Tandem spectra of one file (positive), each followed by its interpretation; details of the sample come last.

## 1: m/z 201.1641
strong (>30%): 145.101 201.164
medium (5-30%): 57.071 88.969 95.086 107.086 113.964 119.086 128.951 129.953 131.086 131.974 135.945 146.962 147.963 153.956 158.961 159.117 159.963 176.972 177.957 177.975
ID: Mass differences fit C3H6 to 159.117, C4H8 to 145.101. Fragment formulas: 159.117 C12H15+, 145.101 C11H13+, 131.086 C10H11+, 95.086 C7H11+. Composition C15H21+; not identified further. Eluted at 11.4 min.

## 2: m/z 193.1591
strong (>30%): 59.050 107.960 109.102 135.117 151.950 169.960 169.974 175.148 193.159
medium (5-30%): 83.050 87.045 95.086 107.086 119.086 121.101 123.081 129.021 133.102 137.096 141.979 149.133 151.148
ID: Mass differences fit H2O to 175.148, C2H2O to 151.148, C4H8 to 137.096. Composition C13H21O+; not identified further. May be an in-source fragment. Eluted at 11.5 min.

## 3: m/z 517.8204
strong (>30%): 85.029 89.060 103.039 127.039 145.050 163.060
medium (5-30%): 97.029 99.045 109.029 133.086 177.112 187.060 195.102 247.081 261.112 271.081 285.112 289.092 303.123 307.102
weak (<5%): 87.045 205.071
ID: Fragments with one fitting formula: 163.060 C6H11O5+, 145.050 C6H9O4+, 133.086 C6H13O3+, 127.039 C6H7O3+, 103.039 C4H7O3+, 97.029 C5H5O2+, 89.060 C4H9O2+, 85.029 C4H5O2+. Eluted at 12.7 min.

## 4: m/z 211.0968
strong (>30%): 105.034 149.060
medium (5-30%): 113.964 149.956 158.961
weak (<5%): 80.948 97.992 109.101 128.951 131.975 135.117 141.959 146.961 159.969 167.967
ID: C11H15O4+; most likely C11H14O4 as [M+H]+. No structure assigned. This scan alone may not settle the call. Eluted at 12.1 min.
Candidates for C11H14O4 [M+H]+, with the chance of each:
- 2-(2-Hydroxyethoxy)ethyl benzoate, O=C(OCCOCCO)c1ccccc1 0.35
- other 0.65

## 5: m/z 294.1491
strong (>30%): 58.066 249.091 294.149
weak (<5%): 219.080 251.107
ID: Mass differences fit C2H7N to 249.091. C19H20NO2+; most likely C19H20NO2 as [M]+. No structure assigned. Eluted at 12.8 min.
Candidates, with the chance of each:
- C[N+]1(C)CCc2cc3c(c4c2C1Cc1ccccc1-4)OCO3 as [M]+ 0.48
- stephenanthrine, CN(C)CCc1cc2c(c3c1ccc1ccccc13)OCO2 as [M+H]+ 0.12
- other 0.40

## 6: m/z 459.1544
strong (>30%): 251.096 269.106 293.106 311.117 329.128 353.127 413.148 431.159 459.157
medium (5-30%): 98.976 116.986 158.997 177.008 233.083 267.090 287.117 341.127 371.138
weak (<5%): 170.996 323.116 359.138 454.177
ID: Mass differences fit CO to 431.159, CH2O2 to 413.148. Eluted at 12.2 min.

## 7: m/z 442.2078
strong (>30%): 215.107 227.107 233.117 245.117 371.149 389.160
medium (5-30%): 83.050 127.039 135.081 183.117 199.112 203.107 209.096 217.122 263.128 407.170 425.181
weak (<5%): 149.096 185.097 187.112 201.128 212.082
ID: Mass differences fit H2O + NH3 to 407.170. [M+NH4]+ of C21H28O9; a weak lead is CC(C=CC1(O)C(C)=CC(=O)CC1(C)COC(=O)CC(C)(O)CC(=O)O)=CC(=O)O or something close to it. Class: Prenol lipids. Eluted at 12.8 min.
Candidates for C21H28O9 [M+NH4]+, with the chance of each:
- CC(C=CC1(O)C(C)=CC(=O)CC1(C)COC(=O)CC(C)(O)CC(=O)O)=CC(=O)O 0.24
- CC(C=CC1(O)C(C)=CC(=O)CC1(C)CO)=CC(=O)OC(C)(CC(=O)O)CC(=O)O 0.05
- other 0.71

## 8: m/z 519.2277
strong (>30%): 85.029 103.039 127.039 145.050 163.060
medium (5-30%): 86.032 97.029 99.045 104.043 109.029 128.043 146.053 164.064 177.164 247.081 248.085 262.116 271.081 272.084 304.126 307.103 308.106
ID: C23H36NO12+; most likely C23H32O12 as [M+NH4]+. No structure assigned. The selected precursor is its M+1 isotope peak. Eluted at 12.7 min.

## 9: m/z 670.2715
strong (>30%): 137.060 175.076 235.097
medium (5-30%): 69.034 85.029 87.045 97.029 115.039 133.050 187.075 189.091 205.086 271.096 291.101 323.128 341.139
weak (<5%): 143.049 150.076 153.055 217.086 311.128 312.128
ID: [M+NH4]+ of C31H40O15; a weak lead is COc1cc(C2OCC3C(c4ccc(OC5OC(COC6OCC(O)(CO)C6O)C(O)C(O)C5O)c(OC)c4)OCC23)ccc1O or something close to it. Class: Lignan glycosides. Eluted at 11.4 min.
Candidates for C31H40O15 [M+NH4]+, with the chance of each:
- COc1cc(C2OCC3C(c4ccc(OC5OCC(O)(CO)C5O)c(OC)c4)OCC23)ccc1OC1OC(CO)C(O)C(O)C1O 0.24
- COc1cc(C2OCC3C(c4ccc(OC5OC(COC6OCC(O)(CO)C6O)C(O)C(O)C5O)c(OC)c4)OCC23)ccc1O 0.06
- COc1cc(C2OCC3C(c4ccc(OC5OC(CO)C(O)C(O)C5OC5OCC(O)(CO)C5O)c(OC)c4)OCC23)ccc1O 0.05
- other 0.65

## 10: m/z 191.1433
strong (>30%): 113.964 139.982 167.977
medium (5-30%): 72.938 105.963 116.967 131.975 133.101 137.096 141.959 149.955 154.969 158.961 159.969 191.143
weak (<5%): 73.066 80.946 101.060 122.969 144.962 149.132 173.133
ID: Tentative composition C13H19O+. This spectrum alone may not be enough to confirm it. Some main peaks are unassigned, so the spectrum may be mixed. Eluted at 11.4 min.

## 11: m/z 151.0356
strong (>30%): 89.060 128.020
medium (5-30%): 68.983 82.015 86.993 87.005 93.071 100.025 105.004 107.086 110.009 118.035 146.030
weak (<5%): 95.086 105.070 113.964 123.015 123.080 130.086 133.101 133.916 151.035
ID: Probably not a sample metabolite as such: magnesium adduct ion, MgC5H7N2O2+. Eluted at 12.3 min.

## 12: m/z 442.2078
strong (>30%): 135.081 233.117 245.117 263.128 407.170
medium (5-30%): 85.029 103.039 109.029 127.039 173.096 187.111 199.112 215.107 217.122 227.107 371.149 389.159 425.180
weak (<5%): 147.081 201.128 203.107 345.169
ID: Mass differences fit H2O + NH3 to 407.170. [M+NH4]+ of C21H28O9; a weak lead is CC(C=CC1(O)C(C)=CC(=O)CC1(C)COC(=O)CC(C)(O)CC(=O)O)=CC(=O)O or something close to it. Eluted at 11.7 min.
Candidates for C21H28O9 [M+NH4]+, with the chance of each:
- CC(C=CC1(O)C(C)=CC(=O)CC1(C)COC(=O)CC(C)(O)CC(=O)O)=CC(=O)O 0.23
- CC(C=CC1(O)C(C)=CC(=O)CC1(C)CO)=CC(=O)OC(C)(CC(=O)O)CC(=O)O 0.05
- other 0.72

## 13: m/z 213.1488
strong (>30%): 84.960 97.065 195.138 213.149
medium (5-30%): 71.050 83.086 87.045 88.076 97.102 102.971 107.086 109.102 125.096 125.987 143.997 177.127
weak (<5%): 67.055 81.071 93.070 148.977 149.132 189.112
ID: Mass differences fit H2O to 195.138, 2 H2O to 177.127, CH2O2 + H2O to 149.132. Main product ions: 195.138 C12H19O2+, 97.065 C6H9O+. Composition C12H21O3+; not identified further. Eluted at 12.5 min.

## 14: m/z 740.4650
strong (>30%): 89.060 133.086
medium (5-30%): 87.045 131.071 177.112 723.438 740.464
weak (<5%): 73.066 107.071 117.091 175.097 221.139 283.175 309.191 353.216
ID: Mass differences fit NH3 to 723.438. [M+NH4]+ of C32H66O17, probably HO-PEG16-OH, OCCOCCOCCOCCOCCOCCOCCOCCOCCOCCOCCOCCOCCOCCOCCOCCO. Eluted at 11.5 min.
Candidates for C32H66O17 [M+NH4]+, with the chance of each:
- HO-PEG16-OH, OCCOCCOCCOCCOCCOCCOCCOCCOCCOCCOCCOCCOCCOCCOCCOCCO 0.83
- other 0.17

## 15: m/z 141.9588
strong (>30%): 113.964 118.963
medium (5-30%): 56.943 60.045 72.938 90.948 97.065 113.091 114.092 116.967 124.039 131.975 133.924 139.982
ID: Reads as inorganic or metal-containing ion. Eluted at 12.3 min.

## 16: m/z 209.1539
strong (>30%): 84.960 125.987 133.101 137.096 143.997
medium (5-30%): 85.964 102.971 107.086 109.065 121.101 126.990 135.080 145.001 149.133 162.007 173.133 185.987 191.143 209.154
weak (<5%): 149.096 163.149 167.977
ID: Mass differences fit C2H4O2 to 149.133. Tentative composition C13H21O2+. This spectrum alone may not be enough to confirm it. Some main peaks are unassigned, so the spectrum may be mixed. Eluted at 11.4 min.

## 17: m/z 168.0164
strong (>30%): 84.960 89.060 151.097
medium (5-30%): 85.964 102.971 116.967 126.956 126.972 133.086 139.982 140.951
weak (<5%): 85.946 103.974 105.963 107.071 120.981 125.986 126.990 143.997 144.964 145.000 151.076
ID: Reads as inorganic or metal-containing ion. Eluted at 12.3 min.

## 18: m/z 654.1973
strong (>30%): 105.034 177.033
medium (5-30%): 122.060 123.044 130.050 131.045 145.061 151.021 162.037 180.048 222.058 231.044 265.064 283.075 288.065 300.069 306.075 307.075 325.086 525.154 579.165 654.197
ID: Mass differences fit C5H7NO3 to 525.154. Fragments with one fitting formula: 145.061 C5H9N2O3+, 130.050 C5H8NO3+, 123.044 C7H7O2+, 122.060 C7H8NO+. Eluted at 11.7 min.

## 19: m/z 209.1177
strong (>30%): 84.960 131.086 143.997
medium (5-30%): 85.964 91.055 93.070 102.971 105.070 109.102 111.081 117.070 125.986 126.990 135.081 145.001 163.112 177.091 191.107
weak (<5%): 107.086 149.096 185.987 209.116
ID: Composition C12H17O3+; not identified further. Some main peaks are unassigned, so the spectrum may be mixed. Eluted at 12.5 min.

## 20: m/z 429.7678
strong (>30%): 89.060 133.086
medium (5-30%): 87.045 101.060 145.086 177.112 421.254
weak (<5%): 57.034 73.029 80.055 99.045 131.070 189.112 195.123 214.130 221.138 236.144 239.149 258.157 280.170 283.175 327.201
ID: Fragments with one fitting formula: 145.086 C7H13O3+, 133.086 C6H13O3+, 101.060 C5H9O2+, 89.060 C4H9O2+, 87.045 C4H7O2+. Eluted at 11.6 min.

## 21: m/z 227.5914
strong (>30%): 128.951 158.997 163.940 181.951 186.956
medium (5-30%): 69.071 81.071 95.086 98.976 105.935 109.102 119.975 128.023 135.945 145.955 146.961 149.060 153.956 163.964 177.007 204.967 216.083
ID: Unknown. Eluted at 12.2 min.

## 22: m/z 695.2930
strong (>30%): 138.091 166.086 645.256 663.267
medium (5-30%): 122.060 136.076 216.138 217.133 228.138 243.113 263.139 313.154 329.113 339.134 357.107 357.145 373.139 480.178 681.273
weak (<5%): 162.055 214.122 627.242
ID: Mass differences fit CH4O to 663.267. Fragments with one fitting formula: 138.091 C8H12NO+, 136.076 C8H10NO+, 122.060 C7H8NO+. Eluted at 11.3 min.

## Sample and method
Species: Piper nigrum
Mass spectrometer: Q Exactive
Material: leaf
Project: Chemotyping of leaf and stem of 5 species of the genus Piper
Keywords: piper
